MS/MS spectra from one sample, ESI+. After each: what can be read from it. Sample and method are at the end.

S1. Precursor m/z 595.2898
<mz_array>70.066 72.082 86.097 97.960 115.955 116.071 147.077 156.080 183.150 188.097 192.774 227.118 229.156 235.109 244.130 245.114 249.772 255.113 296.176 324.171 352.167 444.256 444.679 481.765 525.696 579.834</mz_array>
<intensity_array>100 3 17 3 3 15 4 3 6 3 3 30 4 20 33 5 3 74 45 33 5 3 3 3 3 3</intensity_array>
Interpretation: Low-mass fragments fit 116.071 C5H10NO2+, 86.097 C5H12N+. tR 717 s.

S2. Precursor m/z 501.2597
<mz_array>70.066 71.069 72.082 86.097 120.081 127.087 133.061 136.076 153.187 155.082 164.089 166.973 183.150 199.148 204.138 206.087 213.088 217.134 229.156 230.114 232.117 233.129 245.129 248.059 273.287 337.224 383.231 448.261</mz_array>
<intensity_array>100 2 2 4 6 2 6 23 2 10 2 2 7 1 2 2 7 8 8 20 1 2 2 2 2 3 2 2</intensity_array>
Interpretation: Low-mass fragments fit 155.082 C7H11N2O2+, 136.076 C8H10NO+, 120.081 C8H10N+. tR 709 s.

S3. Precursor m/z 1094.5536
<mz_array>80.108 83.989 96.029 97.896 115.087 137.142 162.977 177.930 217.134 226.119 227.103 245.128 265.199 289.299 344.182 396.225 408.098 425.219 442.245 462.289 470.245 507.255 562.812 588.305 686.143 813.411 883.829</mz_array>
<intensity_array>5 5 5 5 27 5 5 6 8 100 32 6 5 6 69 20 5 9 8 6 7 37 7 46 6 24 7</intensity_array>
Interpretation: Best ion formula, uncertain: C55H77N9NaO13+. This ion alone may not settle the call. (p = 0.74). tR 690 s.
Peak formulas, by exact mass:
265.199 C9H25N6O3+
226.119 C10H16N3O3+
217.134 C13H17N2O+
115.087 C5H11N2O+
96.029 CH6NO4+

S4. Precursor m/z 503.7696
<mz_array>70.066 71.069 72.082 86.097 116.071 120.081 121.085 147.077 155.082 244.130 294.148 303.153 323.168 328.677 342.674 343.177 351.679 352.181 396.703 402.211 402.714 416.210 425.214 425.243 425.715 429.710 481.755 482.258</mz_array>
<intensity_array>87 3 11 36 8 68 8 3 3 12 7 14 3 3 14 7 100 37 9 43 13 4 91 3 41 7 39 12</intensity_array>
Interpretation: Low-mass fragments fit 120.081 C8H10N+, 116.071 C5H10NO2+, 86.097 C5H12N+. tR 707 s.

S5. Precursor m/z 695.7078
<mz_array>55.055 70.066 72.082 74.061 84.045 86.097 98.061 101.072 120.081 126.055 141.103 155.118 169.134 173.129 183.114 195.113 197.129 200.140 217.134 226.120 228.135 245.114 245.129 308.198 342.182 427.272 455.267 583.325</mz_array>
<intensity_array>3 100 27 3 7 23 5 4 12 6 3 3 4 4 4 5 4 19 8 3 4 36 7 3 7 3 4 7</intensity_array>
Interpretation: Low-mass fragments fit 126.055 C6H8NO2+, 120.081 C8H10N+, 86.097 C5H12N+, 84.045 C4H6NO+. tR 720 s.

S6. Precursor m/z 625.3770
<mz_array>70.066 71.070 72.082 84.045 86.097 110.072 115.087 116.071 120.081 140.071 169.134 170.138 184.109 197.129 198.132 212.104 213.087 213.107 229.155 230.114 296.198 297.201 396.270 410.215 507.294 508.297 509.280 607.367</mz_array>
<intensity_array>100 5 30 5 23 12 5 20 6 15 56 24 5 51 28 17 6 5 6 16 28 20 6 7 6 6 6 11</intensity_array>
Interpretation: C29H50N7O8+; most likely C29H49N7O8 as [M+H]+. No structure assigned. What was isolated is the M+1 isotope of that ion. (p = 0.89). tR 693 s.

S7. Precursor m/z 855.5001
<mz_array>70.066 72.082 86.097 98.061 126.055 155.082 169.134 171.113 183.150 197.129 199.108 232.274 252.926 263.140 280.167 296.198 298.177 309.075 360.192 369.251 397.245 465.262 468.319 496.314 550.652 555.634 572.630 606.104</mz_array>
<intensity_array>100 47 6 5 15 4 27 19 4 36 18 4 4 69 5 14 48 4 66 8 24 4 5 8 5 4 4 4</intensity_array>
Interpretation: [M+H]+ of C43H66N8O10; a weak lead is CC(C)C(NC(=O)C(NC(=O)C1CCCN1C(=O)C(N)C(C)O)C(C)C)C(=O)NC(C(=O)N1CCCC1C(=O)N1CCCC1C(=O)NC(Cc1ccccc1)C(=O)O)C(C)C or something close to it. Class: Polypeptides. (p = 0.51). tR 701 s.
Peak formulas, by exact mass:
369.251 C18H33N4O4+
360.192 C19H26N3O4+
309.075 C14H9N6O3+
298.177 C14H24N3O4+
296.198 C15H26N3O3+
280.167 C14H22N3O3+
263.140 C14H19N2O3+
199.108 C9H15N2O3+
197.129 C10H17N2O2+
183.150 C10H19N2O+
171.113 C8H15N2O2+
169.134 C9H17N2O+
126.055 C6H8NO2+
98.061 C5H8NO+
86.097 C5H12N+
72.082 C4H10N+
70.066 C4H8N+
Chance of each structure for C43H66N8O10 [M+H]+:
CC(C)C(NC(=O)C(NC(=O)C1CCCN1C(=O)C(N)C(C)O)C(C)C)C(=O)NC(C(=O)N1CCCC1C(=O)N1CCCC1C(=O)NC(Cc1ccccc1)C(=O)O)C(C)C (51%)
something else (49%)

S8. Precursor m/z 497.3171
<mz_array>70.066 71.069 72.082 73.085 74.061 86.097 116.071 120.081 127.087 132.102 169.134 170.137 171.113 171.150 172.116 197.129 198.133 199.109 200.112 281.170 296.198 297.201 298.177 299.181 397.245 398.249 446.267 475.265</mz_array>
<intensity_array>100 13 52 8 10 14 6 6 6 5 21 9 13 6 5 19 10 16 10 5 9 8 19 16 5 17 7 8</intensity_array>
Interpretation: Low-mass fragments fit 171.150 C9H19N2O+, 171.113 C8H15N2O2+, 169.134 C9H17N2O+, 132.102 C6H14NO2+, 127.087 C6H11N2O+, 120.081 C8H10N+, 116.071 C5H10NO2+, 86.097 C5H12N+. tR 689 s.

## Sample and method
Organism: Pseudomonas fluorescens
Acquired on: Q Exactive
Preparation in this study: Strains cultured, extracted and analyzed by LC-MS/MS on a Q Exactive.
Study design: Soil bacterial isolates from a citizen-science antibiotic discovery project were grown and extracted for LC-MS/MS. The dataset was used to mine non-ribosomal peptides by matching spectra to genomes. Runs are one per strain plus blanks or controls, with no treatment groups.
Strain: Pf3
Dataset: Tiny Earth JGI strains Batch 1
Keywords: Tiny Earth, JGI, Antibiotic Discovery
Repository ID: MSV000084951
